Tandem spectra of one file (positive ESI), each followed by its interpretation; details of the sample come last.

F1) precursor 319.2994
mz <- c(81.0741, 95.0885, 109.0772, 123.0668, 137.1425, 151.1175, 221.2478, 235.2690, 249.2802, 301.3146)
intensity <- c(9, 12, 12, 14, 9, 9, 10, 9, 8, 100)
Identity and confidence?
The ion is C22H39O+. This scan alone may not settle the call. Much of the strong signal is not assigned to this ion. Observed at 33.6 min.

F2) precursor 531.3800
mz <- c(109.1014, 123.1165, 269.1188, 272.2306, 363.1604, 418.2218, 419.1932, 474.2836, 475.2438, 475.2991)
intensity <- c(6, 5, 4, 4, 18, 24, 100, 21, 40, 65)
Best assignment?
By mass alone: 123.1165 C9H15+, 109.1014 C8H13+. Formula: undetermined. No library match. Observed at 33.6 min.

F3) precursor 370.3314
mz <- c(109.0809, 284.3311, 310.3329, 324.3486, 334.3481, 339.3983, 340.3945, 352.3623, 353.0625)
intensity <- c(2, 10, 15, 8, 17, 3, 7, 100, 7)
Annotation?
The ion is C22H44NO3+. This scan alone may not settle the call. Much of the strong signal is not assigned to this ion. Observed at 33.7 min.

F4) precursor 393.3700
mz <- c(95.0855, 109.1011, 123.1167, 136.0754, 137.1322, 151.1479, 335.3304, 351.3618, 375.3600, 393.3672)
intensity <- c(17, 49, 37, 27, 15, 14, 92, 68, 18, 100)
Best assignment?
Mass differences fit H2O to 375.3600. Ranked ion formulas (unconfirmed): C26H49O2+ 0.81. Assuming C26H49O2+: assigned ions: 375.3600 C26H47O+, 351.3618 C24H47O+, 335.3304 C23H43O+, 151.1479 C11H19+, 137.1322 C10H17+, 123.1167 C9H15+, 109.1011 C8H13+, 95.0855 C7H11+. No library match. Observed at 33.8 min.

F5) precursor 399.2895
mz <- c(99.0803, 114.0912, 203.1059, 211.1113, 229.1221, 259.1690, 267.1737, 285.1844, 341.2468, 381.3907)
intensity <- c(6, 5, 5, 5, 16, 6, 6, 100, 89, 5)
label <- c("C6H11O+", NA, "C13H15O2+ (C13H24O lost)", "C15H15O+ (C11H24O2 lost)", "C15H17O2+ (C11H22O lost)", "C17H23O2+ (C9H16O lost)", "C19H23O+ (C7H16O2 lost)", "C19H25O2+ (C7H14O lost)", "C23H33O2+ (C3H6O lost)", NA)
Annotation?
Best ion formula, uncertain: C26H39O3+. (p = 0.84). Observed at 33.8 min.

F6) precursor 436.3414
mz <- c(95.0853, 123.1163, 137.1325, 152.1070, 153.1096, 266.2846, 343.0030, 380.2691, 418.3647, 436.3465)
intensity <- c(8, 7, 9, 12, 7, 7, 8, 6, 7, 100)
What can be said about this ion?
By mass alone: 137.1325 C10H17+, 123.1163 C9H15+, 95.0853 C7H11+. Formula: undetermined. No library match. Observed at 33.8 min.

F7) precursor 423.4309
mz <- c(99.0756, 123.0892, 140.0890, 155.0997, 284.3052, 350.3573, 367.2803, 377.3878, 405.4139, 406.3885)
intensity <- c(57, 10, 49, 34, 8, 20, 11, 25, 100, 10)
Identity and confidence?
Best ion formula, uncertain: C27H55N2O+. This scan alone may not settle the call. Much of the strong signal is not assigned to this ion. Observed at 34.0 min.

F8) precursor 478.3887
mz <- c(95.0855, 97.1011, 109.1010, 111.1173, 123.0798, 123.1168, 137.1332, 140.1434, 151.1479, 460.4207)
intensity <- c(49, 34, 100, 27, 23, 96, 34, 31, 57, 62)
label <- c("C7H11+", "C7H13+", "C8H13+", "C8H15+", "C8H11O+", "C9H15+", "C10H17+", "C9H18N+", "C11H19+", NA)
What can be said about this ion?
Best ion formula, uncertain: C29H52NO4+. (p = 0.81). Observed at 34.0 min.

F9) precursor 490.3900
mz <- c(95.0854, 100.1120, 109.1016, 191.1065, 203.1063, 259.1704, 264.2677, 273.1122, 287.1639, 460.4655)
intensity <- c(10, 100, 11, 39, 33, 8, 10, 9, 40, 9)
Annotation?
By mass alone: 109.1016 C8H13+, 100.1120 C6H14N+, 95.0854 C7H11+. Ranked ion formulas (unconfirmed): C30H52NO4+ 0.33. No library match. Observed at 34.2 min.

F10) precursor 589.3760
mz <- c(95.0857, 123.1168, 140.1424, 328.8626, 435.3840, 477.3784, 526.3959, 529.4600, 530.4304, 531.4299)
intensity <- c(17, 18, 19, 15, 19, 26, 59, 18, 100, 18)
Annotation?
By mass alone: 140.1424 C9H18N+, 123.1168 C9H15+, 95.0857 C7H11+. Formula: undetermined. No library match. Observed at 34.2 min.

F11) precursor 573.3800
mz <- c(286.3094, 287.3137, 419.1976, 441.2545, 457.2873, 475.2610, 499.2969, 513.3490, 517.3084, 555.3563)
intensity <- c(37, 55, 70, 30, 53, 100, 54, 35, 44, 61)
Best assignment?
Formula: undetermined. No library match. Observed at 34.3 min.

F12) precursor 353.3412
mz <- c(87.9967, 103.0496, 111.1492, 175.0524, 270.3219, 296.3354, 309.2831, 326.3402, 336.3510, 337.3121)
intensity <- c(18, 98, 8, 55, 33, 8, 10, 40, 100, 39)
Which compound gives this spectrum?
The ion is C23H45O2+. This scan alone may not settle the call. Much of the strong signal is not assigned to this ion. Observed at 34.4 min.

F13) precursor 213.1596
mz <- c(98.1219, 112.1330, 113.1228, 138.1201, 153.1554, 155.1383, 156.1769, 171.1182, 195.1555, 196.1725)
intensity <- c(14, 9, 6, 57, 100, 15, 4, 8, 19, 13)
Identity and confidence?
Best ion formula, uncertain: C11H21N2O2+. This scan alone may not settle the call. Much of the strong signal is not assigned to this ion. Observed at 34.4 min.

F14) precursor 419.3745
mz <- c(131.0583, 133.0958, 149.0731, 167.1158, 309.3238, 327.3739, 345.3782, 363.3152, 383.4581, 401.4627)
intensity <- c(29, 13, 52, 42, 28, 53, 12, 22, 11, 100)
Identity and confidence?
Best ion formula, uncertain: C24H51O5+. This scan alone may not settle the call. Much of the strong signal is not assigned to this ion. Observed at 34.8 min.

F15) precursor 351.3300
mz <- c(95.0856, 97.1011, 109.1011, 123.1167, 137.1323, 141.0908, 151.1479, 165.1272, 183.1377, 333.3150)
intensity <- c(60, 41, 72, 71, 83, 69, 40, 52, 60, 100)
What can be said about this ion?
By mass alone: 151.1479 C11H19+, 137.1323 C10H17+, 123.1167 C9H15+, 109.1011 C8H13+, 97.1011 C7H13+, 95.0856 C7H11+. Formula: undetermined. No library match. Observed at 34.9 min.

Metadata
Organism: Homo sapiens
MS platform: LTQ Orbitrap Velos
Time: 36 h
Treatment: mock infection
Method: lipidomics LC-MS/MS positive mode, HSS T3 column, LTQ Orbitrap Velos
Material: primary human airway epithelial cells
Title: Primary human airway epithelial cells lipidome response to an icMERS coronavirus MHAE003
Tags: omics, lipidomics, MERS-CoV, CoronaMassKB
